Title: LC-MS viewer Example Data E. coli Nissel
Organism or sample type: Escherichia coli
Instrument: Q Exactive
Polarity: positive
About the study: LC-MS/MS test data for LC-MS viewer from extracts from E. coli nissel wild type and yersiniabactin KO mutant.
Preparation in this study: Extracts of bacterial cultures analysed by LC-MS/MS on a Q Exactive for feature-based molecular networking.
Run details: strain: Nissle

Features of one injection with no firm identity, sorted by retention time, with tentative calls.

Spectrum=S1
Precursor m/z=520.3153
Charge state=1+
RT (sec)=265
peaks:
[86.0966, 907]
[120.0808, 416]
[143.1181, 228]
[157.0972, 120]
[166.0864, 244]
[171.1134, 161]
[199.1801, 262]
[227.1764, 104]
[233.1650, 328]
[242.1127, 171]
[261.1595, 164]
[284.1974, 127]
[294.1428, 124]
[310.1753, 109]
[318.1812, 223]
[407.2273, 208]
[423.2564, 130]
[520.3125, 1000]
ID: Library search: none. No confident formula. Small ions: 166.0864 C9H12NO2+, 157.0972 C7H13N2O2+, 143.1181 C7H15N2O+, 120.0808 C8H10N+, 86.0966 C5H12N+.

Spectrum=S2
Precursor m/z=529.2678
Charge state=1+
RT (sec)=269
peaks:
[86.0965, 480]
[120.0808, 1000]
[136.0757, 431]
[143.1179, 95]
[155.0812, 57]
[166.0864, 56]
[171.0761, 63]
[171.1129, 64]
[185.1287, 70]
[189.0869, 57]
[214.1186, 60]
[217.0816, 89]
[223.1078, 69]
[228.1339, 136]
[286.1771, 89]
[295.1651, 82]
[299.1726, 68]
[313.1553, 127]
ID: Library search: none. Tentative formulas, best first: C30H38N2NaO5+ (96% of fragment height). Small ions: 171.1129 C8H15N2O2+, 171.0761 C7H11N2O3+, 166.0864 C9H12NO2+, 155.0812 C7H11N2O2+, 143.1179 C7H15N2O+, 136.0757 C8H10NO+, 120.0808 C8H10N+, 86.0965 C5H12N+.

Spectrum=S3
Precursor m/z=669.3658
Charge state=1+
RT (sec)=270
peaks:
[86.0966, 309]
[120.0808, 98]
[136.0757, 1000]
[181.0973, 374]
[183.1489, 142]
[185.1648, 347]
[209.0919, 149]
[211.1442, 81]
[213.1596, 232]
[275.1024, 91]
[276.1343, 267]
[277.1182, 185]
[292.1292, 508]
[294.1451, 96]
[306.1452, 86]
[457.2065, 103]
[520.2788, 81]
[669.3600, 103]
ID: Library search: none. No confident formula. Small ions: 136.0757 C8H10NO+, 120.0808 C8H10N+, 86.0966 C5H12N+.

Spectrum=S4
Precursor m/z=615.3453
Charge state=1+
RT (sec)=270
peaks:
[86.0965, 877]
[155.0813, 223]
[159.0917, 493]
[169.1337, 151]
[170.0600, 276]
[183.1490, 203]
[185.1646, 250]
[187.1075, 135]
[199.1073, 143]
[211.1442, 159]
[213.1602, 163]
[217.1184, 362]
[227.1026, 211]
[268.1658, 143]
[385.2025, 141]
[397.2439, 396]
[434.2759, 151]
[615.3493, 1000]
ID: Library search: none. No confident formula. Small ions: 169.1337 C9H17N2O+, 159.0917 C10H11N2+, 155.0813 C7H11N2O2+, 86.0965 C5H12N+.

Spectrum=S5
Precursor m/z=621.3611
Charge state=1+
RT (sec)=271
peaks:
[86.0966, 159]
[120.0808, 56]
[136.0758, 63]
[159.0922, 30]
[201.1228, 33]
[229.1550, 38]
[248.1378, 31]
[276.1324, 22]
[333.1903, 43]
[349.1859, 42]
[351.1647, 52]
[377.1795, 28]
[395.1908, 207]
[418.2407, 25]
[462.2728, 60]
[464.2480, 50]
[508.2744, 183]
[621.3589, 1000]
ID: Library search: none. No confident formula. Small ions: 136.0758 C8H10NO+, 120.0808 C8H10N+, 86.0966 C5H12N+.

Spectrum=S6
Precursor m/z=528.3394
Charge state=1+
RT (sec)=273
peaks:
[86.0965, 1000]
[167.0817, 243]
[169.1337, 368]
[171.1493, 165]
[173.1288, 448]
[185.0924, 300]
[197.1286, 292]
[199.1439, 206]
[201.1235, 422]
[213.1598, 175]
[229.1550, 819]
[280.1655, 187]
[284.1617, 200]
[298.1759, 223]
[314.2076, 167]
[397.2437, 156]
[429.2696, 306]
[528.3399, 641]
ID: C25H46N5O7+; most likely C25H45N5O7 as [M+H]+. No structure assigned. (p = 0.71).
Assigned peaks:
- 528.3399 C25H46N5O7+ (precursor)
- 429.2696 C20H37N4O6+ (loss of C5H9NO)
- 397.2437 C19H33N4O5+
- 314.2076 C15H28N3O4+
- 298.1759 C14H24N3O4+
- 284.1617 C15H24O5+•
- 280.1655 C14H22N3O3+
- 229.1550 C11H21N2O3+
- 213.1598 C11H21N2O2+
- 201.1235 C9H17N2O3+
- 199.1439 C10H19N2O2+
- 197.1286 C10H17N2O2+
- 185.0924 C8H13N2O3+
- 173.1288 C8H17N2O2+
- 171.1493 C9H19N2O+
- 169.1337 C9H17N2O+
- 167.0817 C8H11N2O2+
- 86.0965 C5H12N+

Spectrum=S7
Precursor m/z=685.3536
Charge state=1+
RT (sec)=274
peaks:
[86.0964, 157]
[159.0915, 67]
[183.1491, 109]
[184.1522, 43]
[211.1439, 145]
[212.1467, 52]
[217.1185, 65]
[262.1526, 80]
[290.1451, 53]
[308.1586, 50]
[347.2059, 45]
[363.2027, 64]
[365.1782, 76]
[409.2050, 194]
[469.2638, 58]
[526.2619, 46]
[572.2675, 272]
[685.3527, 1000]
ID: C32H50N6NaO9+; most likely C32H50N6O9 as [M+Na]+. No structure assigned. Another ion of the same compound would help confirm this. (p = 0.89).
Assigned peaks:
- 685.3527 C32H50N6NaO9+ (precursor)
- 572.2675 C26H39N5NaO8+
- 469.2638 C20H38N4NaO7+
- 363.2027 C18H27N4O4+
- 308.1586 C13H23N3NaO4+
- 262.1526 C12H21N3NaO2+
- 217.1185 C9H17N2O4+
- 211.1439 C11H19N2O2+
- 183.1491 C10H19N2O+
- 159.0915 C10H11N2+
- 86.0964 C5H12N+

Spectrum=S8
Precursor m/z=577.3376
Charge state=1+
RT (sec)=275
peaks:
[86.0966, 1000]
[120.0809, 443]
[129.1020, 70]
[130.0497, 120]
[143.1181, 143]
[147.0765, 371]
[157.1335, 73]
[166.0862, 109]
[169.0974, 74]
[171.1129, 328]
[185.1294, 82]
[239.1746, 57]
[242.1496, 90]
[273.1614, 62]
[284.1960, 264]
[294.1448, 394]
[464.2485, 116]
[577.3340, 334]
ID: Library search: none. No confident formula. Small ions: 171.1129 C8H15N2O2+, 169.0974 C8H13N2O2+, 166.0862 C9H12NO2+, 157.1335 C8H17N2O+, 147.0765 C5H11N2O3+, 143.1181 C7H15N2O+, 130.0497 C5H8NO3+, 129.1020 C6H13N2O+, 120.0809 C8H10N+, 86.0966 C5H12N+.

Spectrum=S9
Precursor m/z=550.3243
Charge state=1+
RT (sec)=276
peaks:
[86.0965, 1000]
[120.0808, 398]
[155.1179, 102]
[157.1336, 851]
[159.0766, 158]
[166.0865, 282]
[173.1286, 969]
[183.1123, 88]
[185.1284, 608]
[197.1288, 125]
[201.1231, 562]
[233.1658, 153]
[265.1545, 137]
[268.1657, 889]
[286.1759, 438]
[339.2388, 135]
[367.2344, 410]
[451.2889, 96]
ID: C27H44N5O7+; most likely C27H43N5O7 as [M+H]+. No structure assigned. (p = 0.76).
Assigned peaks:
- 367.2344 C18H31N4O4+
- 286.1759 C13H24N3O4+
- 268.1657 C13H22N3O3+
- 265.1545 C14H21N2O3+
- 233.1658 C14H21N2O+
- 201.1231 C9H17N2O3+
- 197.1288 C10H17N2O2+
- 185.1284 C9H17N2O2+
- 183.1123 C9H15N2O2+
- 173.1286 C8H17N2O2+
- 166.0865 C9H12NO2+
- 159.0766 C6H11N2O3+
- 157.1336 C8H17N2O+
- 155.1179 C8H15N2O+
- 120.0808 C8H10N+
- 86.0965 C5H12N+
Possible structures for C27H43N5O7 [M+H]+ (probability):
- 0.04 CCC(C)C(N)C(=O)NC(C)C(=O)NC(CO)C(=O)NC(C(=O)NC(Cc1ccccc1)C(=O)O)C(C)CC (in silico)
- 0.04 CC(C)CC(N)C(=O)NC(C)C(=O)NC(CO)C(=O)NC(CC(C)C)C(=O)NC(Cc1ccccc1)C(=O)O (in silico)
- 0.03 CCC(C)C(NC(=O)C(C)NC(=O)C(CC(C)C)NC(=O)C(N)CO)C(=O)NC(Cc1ccccc1)C(=O)O (in silico)
- 0.89 other

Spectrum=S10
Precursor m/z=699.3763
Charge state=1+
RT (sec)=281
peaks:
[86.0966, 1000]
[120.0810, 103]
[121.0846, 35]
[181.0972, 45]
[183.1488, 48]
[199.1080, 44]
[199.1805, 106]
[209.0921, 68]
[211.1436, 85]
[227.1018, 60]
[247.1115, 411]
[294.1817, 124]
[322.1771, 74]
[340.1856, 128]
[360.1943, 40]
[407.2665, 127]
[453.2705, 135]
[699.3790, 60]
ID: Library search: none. No confident formula. Small ions: 120.0810 C8H10N+, 86.0966 C5H12N+.

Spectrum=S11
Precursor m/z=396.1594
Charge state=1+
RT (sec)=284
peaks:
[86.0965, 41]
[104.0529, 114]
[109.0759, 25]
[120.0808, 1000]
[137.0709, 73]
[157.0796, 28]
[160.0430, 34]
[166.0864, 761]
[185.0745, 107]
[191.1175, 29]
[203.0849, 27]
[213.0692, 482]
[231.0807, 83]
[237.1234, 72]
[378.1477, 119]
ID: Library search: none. Tentative formulas, best first: C18H26N3O5S+ (100% of fragment height). Precursor loses H2O to 378.1477. Small ions: 166.0864 C9H12NO2+, 137.0709 C7H9N2O+, 120.0808 C8H10N+.

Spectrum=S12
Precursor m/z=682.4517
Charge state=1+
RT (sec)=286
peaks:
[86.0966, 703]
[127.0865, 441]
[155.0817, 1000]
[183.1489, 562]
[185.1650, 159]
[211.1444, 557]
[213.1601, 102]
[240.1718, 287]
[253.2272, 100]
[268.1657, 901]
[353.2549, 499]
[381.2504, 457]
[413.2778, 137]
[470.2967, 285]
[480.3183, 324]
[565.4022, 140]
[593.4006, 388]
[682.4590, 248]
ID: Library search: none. No confident formula. Small ions: 155.0817 C7H11N2O2+, 127.0865 C6H11N2O+, 86.0966 C5H12N+.

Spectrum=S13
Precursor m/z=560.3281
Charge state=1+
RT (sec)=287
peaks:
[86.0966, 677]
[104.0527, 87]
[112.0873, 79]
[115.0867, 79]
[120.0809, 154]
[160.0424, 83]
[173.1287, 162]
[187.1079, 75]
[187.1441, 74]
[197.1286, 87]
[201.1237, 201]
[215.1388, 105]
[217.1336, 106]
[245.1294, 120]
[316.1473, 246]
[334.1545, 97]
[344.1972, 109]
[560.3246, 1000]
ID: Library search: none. No confident formula. Small ions: 173.1287 C8H17N2O2+, 120.0809 C8H10N+, 115.0867 C5H11N2O+, 112.0873 C5H10N3+, 86.0966 C5H12N+.

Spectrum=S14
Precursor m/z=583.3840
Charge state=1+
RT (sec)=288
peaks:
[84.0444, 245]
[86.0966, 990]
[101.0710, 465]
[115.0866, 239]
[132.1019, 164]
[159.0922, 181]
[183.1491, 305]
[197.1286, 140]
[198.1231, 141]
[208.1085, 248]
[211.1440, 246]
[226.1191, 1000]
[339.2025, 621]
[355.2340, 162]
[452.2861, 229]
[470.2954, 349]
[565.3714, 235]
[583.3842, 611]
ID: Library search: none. No confident formula. Small ions: 159.0922 C10H11N2+, 132.1019 C6H14NO2+, 115.0866 C5H11N2O+, 101.0710 C4H9N2O+, 86.0966 C5H12N+, 84.0444 C4H6NO+.

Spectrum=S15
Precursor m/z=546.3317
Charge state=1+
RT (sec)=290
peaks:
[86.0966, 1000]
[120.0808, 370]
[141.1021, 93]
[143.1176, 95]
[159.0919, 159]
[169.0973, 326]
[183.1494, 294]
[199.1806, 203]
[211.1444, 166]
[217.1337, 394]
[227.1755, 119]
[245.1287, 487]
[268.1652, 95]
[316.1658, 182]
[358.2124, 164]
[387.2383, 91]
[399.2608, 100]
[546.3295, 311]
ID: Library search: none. No confident formula. Small ions: 169.0973 C8H13N2O2+, 159.0919 C10H11N2+, 143.1176 C7H15N2O+, 141.1021 C7H13N2O+, 120.0808 C8H10N+, 86.0966 C5H12N+.

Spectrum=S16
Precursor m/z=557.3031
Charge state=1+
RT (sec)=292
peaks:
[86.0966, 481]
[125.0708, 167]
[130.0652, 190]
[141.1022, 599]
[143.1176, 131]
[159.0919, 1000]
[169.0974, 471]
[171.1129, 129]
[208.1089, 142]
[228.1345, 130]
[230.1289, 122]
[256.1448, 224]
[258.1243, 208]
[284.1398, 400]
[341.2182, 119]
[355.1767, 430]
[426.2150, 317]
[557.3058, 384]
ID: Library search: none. No confident formula. Small ions: 171.1129 C8H15N2O2+, 169.0974 C8H13N2O2+, 159.0919 C10H11N2+, 143.1176 C7H15N2O+, 141.1022 C7H13N2O+, 130.0652 C9H8N+, 125.0708 C6H9N2O+, 86.0966 C5H12N+.

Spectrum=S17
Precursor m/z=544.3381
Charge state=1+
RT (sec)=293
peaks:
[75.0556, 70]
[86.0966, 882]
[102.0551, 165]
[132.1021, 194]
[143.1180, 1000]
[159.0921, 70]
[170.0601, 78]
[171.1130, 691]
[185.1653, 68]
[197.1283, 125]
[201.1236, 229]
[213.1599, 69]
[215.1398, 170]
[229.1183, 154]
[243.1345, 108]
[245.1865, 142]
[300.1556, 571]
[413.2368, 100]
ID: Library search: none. Tentative formulas, best first: C30H46N3O6+ (92% of fragment height). If C30H46N3O6+: fragments: 300.1556 C13H22N3O5+, 245.1865 C12H25N2O3+, 243.1345 C11H19N2O4+, 229.1183 C10H17N2O4+, 215.1398 C10H19N2O3+, 213.1599 C11H21N2O2+, 201.1236 C9H17N2O3+, 197.1283 C10H17N2O2+, 185.1653 C10H21N2O+, 171.1130 C8H15N2O2+, 170.0601 C11H8NO+, 159.0921 C10H11N2+, 143.1180 C7H15N2O+, 132.1021 C6H14NO2+, 102.0551 C4H8NO2+, 86.0966 C5H12N+, 75.0556 C2H7N2O+.

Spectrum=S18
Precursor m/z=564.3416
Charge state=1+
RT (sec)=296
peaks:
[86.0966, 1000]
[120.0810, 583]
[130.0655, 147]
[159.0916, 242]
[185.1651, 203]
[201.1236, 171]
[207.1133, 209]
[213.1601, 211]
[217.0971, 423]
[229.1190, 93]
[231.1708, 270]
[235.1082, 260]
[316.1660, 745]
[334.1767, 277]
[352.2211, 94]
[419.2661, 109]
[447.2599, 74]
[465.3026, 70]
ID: Ion formula probably C28H46N5O7+. A better scan would help confirm this. (p = 0.52).
Assigned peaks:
- 447.2599 C23H35N4O5+
- 419.2661 C22H35N4O4+
- 334.1767 C17H24N3O4+
- 316.1660 C17H22N3O3+
- 235.1082 C12H15N2O3+
- 231.1708 C11H23N2O3+
- 229.1190 C10H17N2O4+
- 217.0971 C12H13N2O2+
- 213.1601 C11H21N2O2+
- 207.1133 C11H15N2O2+
- 201.1236 C9H17N2O3+
- 185.1651 C10H21N2O+
- 159.0916 C10H11N2+
- 130.0655 C9H8N+
- 120.0810 C8H10N+
- 86.0966 C5H12N+

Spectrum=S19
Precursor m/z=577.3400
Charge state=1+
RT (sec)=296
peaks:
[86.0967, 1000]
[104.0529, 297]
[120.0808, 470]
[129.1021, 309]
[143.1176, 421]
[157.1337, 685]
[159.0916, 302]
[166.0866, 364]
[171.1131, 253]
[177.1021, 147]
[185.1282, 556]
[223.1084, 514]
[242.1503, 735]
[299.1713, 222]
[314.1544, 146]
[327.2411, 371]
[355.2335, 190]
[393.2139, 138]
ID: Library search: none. No confident formula. Small ions: 171.1131 C8H15N2O2+, 166.0866 C9H12NO2+, 159.0916 C10H11N2+, 157.1337 C8H17N2O+, 143.1176 C7H15N2O+, 129.1021 C6H13N2O+, 120.0808 C8H10N+, 86.0967 C5H12N+.

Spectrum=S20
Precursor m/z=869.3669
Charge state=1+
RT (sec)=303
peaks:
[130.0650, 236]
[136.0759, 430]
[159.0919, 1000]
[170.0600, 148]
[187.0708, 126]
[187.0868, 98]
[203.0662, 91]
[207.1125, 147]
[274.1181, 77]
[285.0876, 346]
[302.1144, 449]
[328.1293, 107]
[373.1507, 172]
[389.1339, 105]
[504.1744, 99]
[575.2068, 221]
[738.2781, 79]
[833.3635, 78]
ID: C40H53N8O14+; most likely C40H52N8O14 as [M+H]+. No structure assigned. (p = 0.82).
Assigned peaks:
- 738.2781 C39H40N5O10+
- 389.1339 C19H21N2O7+
- 373.1507 C18H21N4O5+
- 328.1293 C17H18N3O4+
- 274.1181 C14H16N3O3+
- 207.1125 C11H15N2O2+
- 203.0662 C7H11N2O5+
- 187.0868 C11H11N2O+
- 187.0708 C7H11N2O4+
- 170.0600 C11H8NO+
- 159.0919 C10H11N2+
- 136.0759 C8H10NO+
- 130.0650 C9H8N+

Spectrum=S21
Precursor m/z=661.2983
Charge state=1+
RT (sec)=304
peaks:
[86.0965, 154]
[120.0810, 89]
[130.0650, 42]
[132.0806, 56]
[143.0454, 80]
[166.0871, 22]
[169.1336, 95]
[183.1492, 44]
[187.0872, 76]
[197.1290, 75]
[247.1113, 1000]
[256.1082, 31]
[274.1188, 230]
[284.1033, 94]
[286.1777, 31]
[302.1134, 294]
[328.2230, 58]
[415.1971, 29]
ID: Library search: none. No confident formula. Small ions: 169.1336 C9H17N2O+, 143.0454 C5H7N2O3+, 132.0806 C9H10N+, 120.0810 C8H10N+, 86.0965 C5H12N+.

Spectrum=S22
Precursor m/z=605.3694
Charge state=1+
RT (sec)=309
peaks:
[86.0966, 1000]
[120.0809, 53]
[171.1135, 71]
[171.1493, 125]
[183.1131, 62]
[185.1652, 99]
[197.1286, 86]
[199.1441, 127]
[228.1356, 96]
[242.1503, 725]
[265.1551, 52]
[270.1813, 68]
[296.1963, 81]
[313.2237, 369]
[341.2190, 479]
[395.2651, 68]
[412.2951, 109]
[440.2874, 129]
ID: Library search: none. No confident formula. Small ions: 171.1493 C9H19N2O+, 120.0809 C8H10N+, 86.0966 C5H12N+.

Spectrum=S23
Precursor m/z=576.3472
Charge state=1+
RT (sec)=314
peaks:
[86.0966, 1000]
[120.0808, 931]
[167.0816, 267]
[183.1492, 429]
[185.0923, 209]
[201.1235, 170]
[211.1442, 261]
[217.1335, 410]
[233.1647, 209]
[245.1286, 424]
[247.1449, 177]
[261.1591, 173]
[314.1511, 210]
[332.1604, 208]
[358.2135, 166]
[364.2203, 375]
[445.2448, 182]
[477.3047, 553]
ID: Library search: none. Tentative formulas, best first: C31H50N3O5S+ (94% of fragment height). Small ions: 167.0816 C8H11N2O2+, 120.0808 C8H10N+, 86.0966 C5H12N+.

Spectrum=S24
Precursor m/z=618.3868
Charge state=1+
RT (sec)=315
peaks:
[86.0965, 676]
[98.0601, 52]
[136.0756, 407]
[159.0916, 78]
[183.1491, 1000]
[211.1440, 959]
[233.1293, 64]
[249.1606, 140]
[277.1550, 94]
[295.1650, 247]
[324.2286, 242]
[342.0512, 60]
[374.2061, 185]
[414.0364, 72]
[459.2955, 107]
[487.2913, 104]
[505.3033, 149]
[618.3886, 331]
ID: [M+H]+ of C32H51N5O7; a weak lead is CCC(C)C(N)C(=O)N1CCCC1C(=O)NC(Cc1ccc(O)cc1)C(=O)NC(C(=O)NC(CC(C)C)C(=O)O)C(C)CC or something close to it. (p = 0.52).
Assigned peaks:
- 618.3886 C32H52N5O7+ (precursor)
- 487.2913 C26H39N4O5+
- 459.2955 C25H39N4O4+
- 324.2286 C17H30N3O3+
- 295.1650 C15H23N2O4+
- 277.1550 C15H21N2O3+
- 249.1606 C14H21N2O2+
- 233.1293 C13H17N2O2+
- 211.1440 C11H19N2O2+
- 183.1491 C10H19N2O+
- 159.0916 C10H11N2+
- 136.0756 C8H10NO+
- 98.0601 C5H8NO+
- 86.0965 C5H12N+

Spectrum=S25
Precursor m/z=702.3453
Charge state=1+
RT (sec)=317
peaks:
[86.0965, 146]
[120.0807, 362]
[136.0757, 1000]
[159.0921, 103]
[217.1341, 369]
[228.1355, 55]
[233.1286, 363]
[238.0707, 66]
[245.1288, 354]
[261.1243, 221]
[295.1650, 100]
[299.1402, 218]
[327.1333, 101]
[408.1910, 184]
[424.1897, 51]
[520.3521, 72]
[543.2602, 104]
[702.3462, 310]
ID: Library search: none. No confident formula. Small ions: 159.0921 C10H11N2+, 136.0757 C8H10NO+, 120.0807 C8H10N+, 86.0965 C5H12N+.
